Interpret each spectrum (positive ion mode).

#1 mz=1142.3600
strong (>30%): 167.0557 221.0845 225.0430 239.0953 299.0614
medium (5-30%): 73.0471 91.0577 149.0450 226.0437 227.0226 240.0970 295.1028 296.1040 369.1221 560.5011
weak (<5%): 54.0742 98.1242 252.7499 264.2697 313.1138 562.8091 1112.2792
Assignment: Reads as siloxane background ion. Eluted at 7.0 min.

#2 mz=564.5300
strong (>30%): 262.2531 [C18H32N+] 264.2686 [C18H34N+]
medium (5-30%): 82.0654 [C5H8N+] 252.2685 [C17H34N+] 263.2566 265.2722 282.2790 [C18H36NO+] 310.3102 [C20H40NO+] 546.5250 [C36H68NO2+ (H2O lost)]
weak (<5%): 56.0501 67.0546 81.0702 95.0857 250.2527 280.2635 281.2940 283.2823 299.3045 309.3260 547.5297
Assignment: C36H70NO3+; most likely C36H69NO3 as [M+H]+. No structure assigned. Likely class: Sphingolipids. Eluted at 7.0 min.

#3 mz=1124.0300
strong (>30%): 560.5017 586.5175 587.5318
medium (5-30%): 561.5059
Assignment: Best ion formula, uncertain: C72H135N2O6+. This ion alone may not settle the call. Much of the strong signal is not assigned to this ion. Eluted at 7.0 min.

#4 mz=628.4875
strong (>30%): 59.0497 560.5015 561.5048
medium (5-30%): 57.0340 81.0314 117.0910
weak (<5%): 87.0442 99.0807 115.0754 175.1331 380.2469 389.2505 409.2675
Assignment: By mass alone: 59.0497 C3H7O+, 57.0340 C3H5O+. Formula: undetermined. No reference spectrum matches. Eluted at 7.0 min.

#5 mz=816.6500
strong (>30%): 60.0449 [C2H6NO+] 262.2527 [C18H32N+] 280.2639 [C18H34NO+] 636.5942 [C40H78NO4+ (C6H12O6 lost)]
medium (5-30%): 59.0497 [C3H7O+] 67.0547 [C5H7+] 69.0703 [C5H9+] 81.0701 [C6H9+] 83.0861 [C6H11+] 93.0699 [C7H9+] 95.0856 [C7H11+] 107.0858 [C8H11+] 109.1014 [C8H13+] 121.1012 [C9H13+] 133.1012 [C10H13+] 135.1170 [C10H15+] 245.2270 [C18H29+] 263.2350 281.2677 298.2733 [C18H36NO2+] 637.5986 654.6024 [C40H80NO5+ (C6H10O5 lost)]
Assignment: C46H90NO10+; most likely C46H89NO10 as [M+H]+. No structure assigned. Eluted at 7.1 min.

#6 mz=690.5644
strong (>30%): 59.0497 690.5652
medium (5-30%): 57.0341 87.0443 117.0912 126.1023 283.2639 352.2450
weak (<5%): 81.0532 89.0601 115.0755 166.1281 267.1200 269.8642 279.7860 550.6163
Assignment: By mass alone: 126.1023 C6H12N3+, 89.0601 C4H9O2+, 87.0443 C4H7O2+, 59.0497 C3H7O+, 57.0341 C3H5O+. Formula: undetermined. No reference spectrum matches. Eluted at 7.1 min.

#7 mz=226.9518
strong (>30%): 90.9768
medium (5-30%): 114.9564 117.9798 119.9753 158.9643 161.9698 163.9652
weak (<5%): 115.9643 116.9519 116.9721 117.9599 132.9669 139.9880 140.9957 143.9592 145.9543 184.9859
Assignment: Reads as inorganic or metal-containing ion. Eluted at 7.1 min.

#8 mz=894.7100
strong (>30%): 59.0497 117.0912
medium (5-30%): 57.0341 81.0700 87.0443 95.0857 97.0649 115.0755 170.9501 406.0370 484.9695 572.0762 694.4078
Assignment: By mass alone: 95.0857 C7H11+, 87.0443 C4H7O2+, 81.0700 C6H9+, 59.0497 C3H7O+, 57.0341 C3H5O+. Formula: undetermined. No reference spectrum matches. Eluted at 7.1 min.

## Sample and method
Organism: Homo sapiens
MS platform: Q Exactive
Extract: ethanol-water (9:1)
Material: feces
Time: day 4
Method: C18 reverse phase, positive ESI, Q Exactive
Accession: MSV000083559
